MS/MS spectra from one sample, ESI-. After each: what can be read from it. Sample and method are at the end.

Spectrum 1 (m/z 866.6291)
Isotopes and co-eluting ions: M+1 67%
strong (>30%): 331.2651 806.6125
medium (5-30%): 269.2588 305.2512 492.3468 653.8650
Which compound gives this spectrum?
A weak lead: PC O-40:5, C48H88NO7P, [M+HCOO]-. tR 12.0 min. Collision energy 25.
Peak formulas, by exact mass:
  492.3468: C25H51NO6P-
  331.2651: C22H35O2-

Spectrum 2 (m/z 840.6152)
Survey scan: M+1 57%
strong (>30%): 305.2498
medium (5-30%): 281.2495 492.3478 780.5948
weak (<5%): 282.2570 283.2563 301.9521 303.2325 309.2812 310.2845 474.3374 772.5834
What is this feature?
Ion C47H87NO9P-, likely [M+HCOO]- of C46H86NO7P; structure open. Likely class: Glycerophospholipids. tR 12.0 min. Collision energy 25.
Peak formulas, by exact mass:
  780.5948: C45H83NO7P- (loss of C2H4O2)
  492.3478: C25H51NO6P-
  305.2498: C20H33O2-
  281.2495: C18H33O2-

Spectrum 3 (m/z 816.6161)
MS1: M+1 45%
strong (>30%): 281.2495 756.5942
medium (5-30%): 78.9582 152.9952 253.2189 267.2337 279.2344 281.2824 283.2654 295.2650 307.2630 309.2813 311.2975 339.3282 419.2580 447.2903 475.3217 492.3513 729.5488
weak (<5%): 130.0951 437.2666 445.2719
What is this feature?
A weak lead: PC O-36:2, C44H86NO7P, [M+HCOO]-. tR 12.0 min. Collision energy 25.
Peak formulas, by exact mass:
  756.5942: C43H83NO7P- (loss of C2H4O2)
  729.5488: C44H76NO5P-•
  475.3217: C25H48O6P-
  447.2903: C23H44O6P-
  419.2580: C21H40O6P-
  339.3282: C22H43O2-
  311.2975: C20H39O2-
  309.2813: C20H37O2-
  295.2650: C19H35O2-
  283.2654: C18H35O2-
  281.2495: C18H33O2-
  279.2344: C18H31O2-
  267.2337: C17H31O2-
  253.2189: C16H29O2-

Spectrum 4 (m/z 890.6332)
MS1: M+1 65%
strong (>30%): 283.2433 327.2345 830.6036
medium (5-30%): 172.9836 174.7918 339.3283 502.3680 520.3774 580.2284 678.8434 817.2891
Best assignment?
A weak lead: PC O-42:7, C50H88NO7P, [M+HCOO]-. tR 12.0 min. Collision energy 25.
Peak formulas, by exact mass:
  520.3774: C27H55NO6P-
  502.3680: C27H53NO5P-
  339.3283: C22H43O2-
  327.2345: C22H31O2-
  283.2433: C21H31-

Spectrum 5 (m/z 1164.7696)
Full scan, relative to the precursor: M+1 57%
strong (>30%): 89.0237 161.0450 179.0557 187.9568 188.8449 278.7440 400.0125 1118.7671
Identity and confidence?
The ion is C60H110NO20-. This scan alone may not settle the call. tR 12.0 min. Collision energy 25.

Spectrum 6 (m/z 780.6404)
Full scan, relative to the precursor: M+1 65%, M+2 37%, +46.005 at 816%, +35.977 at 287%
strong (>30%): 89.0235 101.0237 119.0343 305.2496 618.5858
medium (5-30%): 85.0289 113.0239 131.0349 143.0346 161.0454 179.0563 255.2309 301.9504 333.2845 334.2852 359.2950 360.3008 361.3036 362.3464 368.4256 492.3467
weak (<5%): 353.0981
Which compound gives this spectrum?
Ion C46H86NO8-, likely [M-H]- of C46H87NO8; structure open. This scan alone may not settle the call. tR 12.0 min. Collision energy 25.
Peak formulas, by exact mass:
  618.5858: C40H76NO3-
  492.3467: C29H48O6-•
  305.2496: C20H33O2-
  179.0563: C6H11O6-
  161.0454: C6H9O5-
  143.0346: C6H7O4-
  131.0349: C5H7O4-
  113.0239: C5H5O3-
  85.0289: C4H5O2-

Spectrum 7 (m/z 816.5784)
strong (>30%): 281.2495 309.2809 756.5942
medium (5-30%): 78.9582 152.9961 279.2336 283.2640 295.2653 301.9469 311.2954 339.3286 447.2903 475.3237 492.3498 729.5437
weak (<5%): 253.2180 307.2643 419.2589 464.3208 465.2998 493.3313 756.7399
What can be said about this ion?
The ion is C44H83NO10P-. Likely class: Glycerophospholipids. This scan alone may not settle the call. The spectrum may be mixed. tR 12.0 min. Collision energy 25.
Peak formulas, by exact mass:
  447.2903: C23H44O6P-
  419.2589: C21H40O6P-
  339.3286: C22H43O2-
  309.2809: C20H37O2-
  295.2653: C19H35O2-
  281.2495: C18H33O2-
  279.2336: C18H31O2-
  152.9961: C3H6O5P-

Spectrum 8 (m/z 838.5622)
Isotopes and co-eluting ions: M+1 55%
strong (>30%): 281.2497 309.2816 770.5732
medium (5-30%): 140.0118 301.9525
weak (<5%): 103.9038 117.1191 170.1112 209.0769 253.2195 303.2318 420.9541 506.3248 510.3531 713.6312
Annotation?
A weak lead: PE 38:2, C43H82NO8P, [M-H+HCOONa]-. This ion alone may not settle the call. tR 12.1 min. Collision energy 25.
Peak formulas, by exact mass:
  770.5732: C43H81NO8P- (loss of CHNaO2)
  309.2816: C20H37O2-
  281.2497: C18H33O2-

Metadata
Organism or sample type: Homo sapiens
Acquired on: ABI Sciex 6600 TripleTOF
Study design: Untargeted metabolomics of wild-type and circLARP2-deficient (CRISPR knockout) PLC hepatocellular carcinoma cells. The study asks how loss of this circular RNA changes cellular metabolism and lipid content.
Material: Cultured cells
Genotype: wild type
Strain: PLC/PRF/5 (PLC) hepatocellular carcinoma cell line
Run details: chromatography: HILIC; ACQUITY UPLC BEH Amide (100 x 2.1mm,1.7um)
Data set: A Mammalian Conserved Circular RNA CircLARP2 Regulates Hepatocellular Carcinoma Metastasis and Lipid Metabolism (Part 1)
